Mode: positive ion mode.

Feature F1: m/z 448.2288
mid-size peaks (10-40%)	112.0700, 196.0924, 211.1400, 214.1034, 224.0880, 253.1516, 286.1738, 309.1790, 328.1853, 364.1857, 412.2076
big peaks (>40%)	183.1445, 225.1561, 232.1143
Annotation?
Ion C19H34N3O9+, likely [M+H]+ of C19H33N3O9; structure open. RT = 2.9 min

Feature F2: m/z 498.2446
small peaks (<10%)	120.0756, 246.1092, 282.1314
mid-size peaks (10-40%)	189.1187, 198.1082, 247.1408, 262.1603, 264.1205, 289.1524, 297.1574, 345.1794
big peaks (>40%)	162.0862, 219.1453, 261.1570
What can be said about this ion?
Ion C23H36N3O9+, likely [M+H]+ of C23H35N3O9; structure open. (p = 0.86). RT = 4.6 min.
Peak assignments: 297.1574 = C15H23NO5+•; 246.1092 = C9H16N3O5+; 198.1082 = C5H16N3O5+

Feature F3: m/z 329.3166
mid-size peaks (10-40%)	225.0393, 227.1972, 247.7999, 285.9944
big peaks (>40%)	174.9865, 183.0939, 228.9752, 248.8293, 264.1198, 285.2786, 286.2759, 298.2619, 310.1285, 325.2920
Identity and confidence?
Best ion formula, uncertain: C19H41N2O2+. The call may need more than this one scan. Some main peaks are unassigned, so the spectrum may be mixed. RT = 16.9 min

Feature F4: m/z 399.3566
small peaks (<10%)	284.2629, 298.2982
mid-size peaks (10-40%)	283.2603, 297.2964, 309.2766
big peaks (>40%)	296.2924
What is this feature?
Ion formula C23H47N2O3+; adduct and structure open. RT = 9.1 min

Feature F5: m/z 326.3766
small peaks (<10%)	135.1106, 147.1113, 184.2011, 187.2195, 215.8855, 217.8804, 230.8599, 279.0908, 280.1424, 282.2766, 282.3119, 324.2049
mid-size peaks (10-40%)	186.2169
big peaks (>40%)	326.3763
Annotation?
Best ion formula, uncertain: C22H48N+. RT = 14.1 min

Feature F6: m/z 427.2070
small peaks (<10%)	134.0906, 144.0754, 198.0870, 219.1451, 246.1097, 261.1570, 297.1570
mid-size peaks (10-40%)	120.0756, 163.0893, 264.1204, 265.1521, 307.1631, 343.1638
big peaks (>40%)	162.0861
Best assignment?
Ion C20H31N2O8+, likely [M+H]+ of C20H30N2O8; structure open. RT = 4.9 min

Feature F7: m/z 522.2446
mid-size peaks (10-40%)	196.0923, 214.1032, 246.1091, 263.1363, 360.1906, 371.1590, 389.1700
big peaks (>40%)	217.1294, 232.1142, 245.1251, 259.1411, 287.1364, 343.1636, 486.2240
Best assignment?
Ion C25H36N3O9+, likely [M+H]+ of C25H35N3O9; structure open. (p = 0.89). RT = 5.0 min.
Peak assignments: 486.2240 = C25H32N3O7+ (loss of 2 H2O); 389.1700 = C20H25N2O6+; 287.1364 = C13H21NO6+•; 246.1091 = C9H16N3O5+; 214.1032 = C5H16N3O6+; 196.0923 = C5H14N3O5+
Ranked candidates for C25H35N3O9 [M+H]+: O=C(CN1CCCC1C(=O)NC(Cc1ccccc1)C(=O)N1CCCC1C(=O)O)C(O)C(O)C(O)CO (in silico) (0.16); other (0.84)

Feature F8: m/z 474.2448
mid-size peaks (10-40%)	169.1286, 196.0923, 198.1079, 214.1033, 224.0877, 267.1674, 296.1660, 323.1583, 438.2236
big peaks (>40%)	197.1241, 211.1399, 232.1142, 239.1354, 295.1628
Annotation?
Ion C21H36N3O9+, likely [M+H]+ of C21H35N3O9; structure open. RT = 4.0 min

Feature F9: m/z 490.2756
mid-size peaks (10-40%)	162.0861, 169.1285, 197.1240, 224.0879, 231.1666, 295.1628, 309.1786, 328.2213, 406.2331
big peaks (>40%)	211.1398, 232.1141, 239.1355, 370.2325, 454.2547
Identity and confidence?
Best ion formula, uncertain: C22H40N3O9+. RT = 4.7 min

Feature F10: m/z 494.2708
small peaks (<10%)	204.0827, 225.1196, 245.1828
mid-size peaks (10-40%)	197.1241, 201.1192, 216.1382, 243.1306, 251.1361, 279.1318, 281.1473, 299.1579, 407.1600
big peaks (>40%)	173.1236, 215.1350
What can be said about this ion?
Ion C21H40N3O10+, likely [M+H]+ of C21H39N3O10; structure open. Some main peaks are unassigned, so the spectrum may be mixed. RT = 4.4 min

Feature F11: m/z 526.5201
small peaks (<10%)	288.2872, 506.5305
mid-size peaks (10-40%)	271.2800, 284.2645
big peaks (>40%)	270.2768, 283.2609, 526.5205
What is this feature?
Best ion formula, uncertain: C33H68NO3+. The call may need more than this one scan. RT = 11.4 min

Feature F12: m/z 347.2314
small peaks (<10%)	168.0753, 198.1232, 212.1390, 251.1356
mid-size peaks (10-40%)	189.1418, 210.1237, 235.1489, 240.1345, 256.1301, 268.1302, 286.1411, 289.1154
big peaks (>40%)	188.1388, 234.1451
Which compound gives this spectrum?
Best ion formula, uncertain: C20H31N2O3+. This scan alone may not settle the call. Some main peaks are unassigned, so the spectrum may be mixed. RT = 6.4 min

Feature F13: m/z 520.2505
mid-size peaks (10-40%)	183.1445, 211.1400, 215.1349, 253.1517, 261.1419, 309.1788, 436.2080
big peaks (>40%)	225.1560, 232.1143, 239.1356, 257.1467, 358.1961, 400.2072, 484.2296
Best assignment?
Ion C22H38N3O11+, likely [M+H]+ of C22H37N3O11; structure open. RT = 3.4 min

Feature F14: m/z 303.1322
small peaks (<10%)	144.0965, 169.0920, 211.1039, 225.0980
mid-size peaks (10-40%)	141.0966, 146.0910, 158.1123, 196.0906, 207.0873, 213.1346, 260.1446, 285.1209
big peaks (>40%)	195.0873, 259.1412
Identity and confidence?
Best ion formula, uncertain: C16H19N2O4+. This scan alone may not settle the call. RT = 2.2 min

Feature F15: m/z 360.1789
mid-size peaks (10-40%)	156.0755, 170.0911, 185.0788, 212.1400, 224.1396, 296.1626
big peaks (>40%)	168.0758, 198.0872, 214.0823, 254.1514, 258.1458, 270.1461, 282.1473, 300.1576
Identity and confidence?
Ion C20H26NO5+, likely [M+H]+ of C20H25NO5; structure open. RT = 6.9 min

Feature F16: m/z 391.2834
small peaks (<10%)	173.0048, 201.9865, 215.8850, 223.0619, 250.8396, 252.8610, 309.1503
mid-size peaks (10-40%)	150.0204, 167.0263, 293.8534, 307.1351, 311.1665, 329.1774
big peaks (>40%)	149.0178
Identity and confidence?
Best ion formula, uncertain: C24H39O4+. Some main peaks are unassigned, so the spectrum may be mixed. RT = 16.9 min

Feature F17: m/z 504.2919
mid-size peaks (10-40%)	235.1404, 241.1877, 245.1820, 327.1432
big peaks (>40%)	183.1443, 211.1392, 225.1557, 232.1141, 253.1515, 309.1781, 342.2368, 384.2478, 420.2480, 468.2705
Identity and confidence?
Ion C23H42N3O9+, likely [M+H]+ of C23H41N3O9; structure open. RT = 5.6 min

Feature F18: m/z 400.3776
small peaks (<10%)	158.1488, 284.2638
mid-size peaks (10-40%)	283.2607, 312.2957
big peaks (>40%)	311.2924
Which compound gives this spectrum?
Best ion formula, uncertain: C24H50NO3+. RT = 14.1 min

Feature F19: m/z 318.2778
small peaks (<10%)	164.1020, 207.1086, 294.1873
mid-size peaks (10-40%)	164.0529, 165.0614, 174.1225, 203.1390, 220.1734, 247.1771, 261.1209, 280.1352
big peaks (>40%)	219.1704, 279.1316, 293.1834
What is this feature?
Best ion formula, uncertain: C21H36NO+. This scan alone may not settle the call. Some main peaks are unassigned, so the spectrum may be mixed. RT = 7.2 min

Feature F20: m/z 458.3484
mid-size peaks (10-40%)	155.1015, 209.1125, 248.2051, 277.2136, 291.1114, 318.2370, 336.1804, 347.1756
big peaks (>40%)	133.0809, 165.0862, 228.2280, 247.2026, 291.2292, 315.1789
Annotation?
Best ion formula, uncertain: C25H48NO6+. Some main peaks are unassigned, so the spectrum may be mixed. RT = 10.2 min

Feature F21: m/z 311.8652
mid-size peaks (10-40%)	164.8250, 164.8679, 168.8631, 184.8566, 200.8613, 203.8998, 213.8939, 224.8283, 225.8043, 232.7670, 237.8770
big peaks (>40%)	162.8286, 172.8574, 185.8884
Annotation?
Likely inorganic or metal-containing ion. (p = 0.65). RT = 14.5 min

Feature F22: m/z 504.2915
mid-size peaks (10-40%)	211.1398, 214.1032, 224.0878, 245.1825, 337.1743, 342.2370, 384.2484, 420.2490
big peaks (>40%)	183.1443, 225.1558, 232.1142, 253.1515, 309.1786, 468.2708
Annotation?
Ion C23H42N3O9+, likely [M+H]+ of C23H41N3O9; structure open. RT = 5.0 min

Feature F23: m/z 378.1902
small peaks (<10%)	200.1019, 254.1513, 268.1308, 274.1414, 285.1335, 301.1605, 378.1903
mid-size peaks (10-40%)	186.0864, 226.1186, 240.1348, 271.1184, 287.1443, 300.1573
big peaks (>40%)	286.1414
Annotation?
Best ion formula, uncertain: C20H28NO6+. (p = 0.57). RT = 6.8 min.
Peak assignments: 378.1903 = precursor; 300.1573 = C15H24O6+•; 286.1414 = C14H22O6+•; 285.1335 = C14H21O6+ (loss of C6H7N); 271.1184 = C13H19O6+; 240.1348 = C13H20O4+•

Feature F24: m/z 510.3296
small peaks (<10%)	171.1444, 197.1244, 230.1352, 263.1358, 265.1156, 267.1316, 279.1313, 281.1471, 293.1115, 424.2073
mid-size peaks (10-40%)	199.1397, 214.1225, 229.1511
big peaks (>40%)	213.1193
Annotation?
[M+H]+ of C25H43N5O6; probably CC(C)C(N)C(=O)NC(C(=O)NC(C(=O)N1CCCC1C(=O)N1CCCC1C(=O)O)C(C)C)C(C)C or a near isomer. (p = 0.73). RT = 2.3 min.
Peak assignments: 213.1193 = C5H17N4O5+; 197.1244 = C5H17N4O4+
Ranked candidates for C25H43N5O6 [M+H]+: CC(C)C(N)C(=O)NC(C(=O)NC(C(=O)N1CCCC1C(=O)N1CCCC1C(=O)O)C(C)C)C(C)C (0.73); other (0.27)

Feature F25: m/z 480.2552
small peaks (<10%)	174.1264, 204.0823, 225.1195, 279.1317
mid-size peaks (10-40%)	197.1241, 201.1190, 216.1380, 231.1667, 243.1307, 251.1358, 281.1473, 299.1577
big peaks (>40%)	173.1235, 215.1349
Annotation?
Ion C20H38N3O10+, likely [M+H]+ of C20H37N3O10; structure open. Some main peaks are unassigned, so the spectrum may be mixed. RT = 3.2 min

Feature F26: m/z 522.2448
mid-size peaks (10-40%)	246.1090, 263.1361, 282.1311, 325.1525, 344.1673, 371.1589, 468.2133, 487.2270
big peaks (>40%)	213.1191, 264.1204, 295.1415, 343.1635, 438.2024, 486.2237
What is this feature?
Ion C25H36N3O9+, likely [M+H]+ of C25H35N3O9; structure open. Likely class: Carboxylic acids and derivatives. (p = 0.89). RT = 4.0 min.
Peak assignments: 486.2237 = C25H32N3O7+ (loss of 2 H2O); 468.2133 = C25H30N3O6+ (loss of 3 H2O); 438.2024 = C24H28N3O5+ (loss of CH8O4); 343.1635 = C16H25NO7+•; 325.1525 = C16H23NO6+•; 295.1415 = C15H21NO5+•; 246.1090 = C9H16N3O5+
Ranked candidates for C25H35N3O9 [M+H]+: O=C(CNC(Cc1ccccc1)C(=O)N1CCCC1C(=O)N1CCCC1C(=O)O)C(O)C(O)C(O)CO (in silico) (0.14); O=C(O)C1CCCN1C(=O)C1CCCN1C(=O)C(Cc1ccccc1)NCC1(O)OC(CO)C(O)C1O (in silico) (0.04); other (0.82)

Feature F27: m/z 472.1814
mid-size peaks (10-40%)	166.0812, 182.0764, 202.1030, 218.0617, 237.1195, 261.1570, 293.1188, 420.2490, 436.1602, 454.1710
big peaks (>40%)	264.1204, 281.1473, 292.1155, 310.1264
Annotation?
Best ion formula, uncertain: C21H30NO11+. (p = 0.59). RT = 4.2 min.
Peak assignments: 454.1710 = C21H28NO10+ (loss of H2O); 436.1602 = C21H26NO9+ (loss of 2 H2O)

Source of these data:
Organism: Aspergillus fumigatus
Mass spectrometer: impact II
Run details: medium: YPD; strain: CBS144.89
Title: Aspergillus fumigatus CBS144.89 in different media
Repository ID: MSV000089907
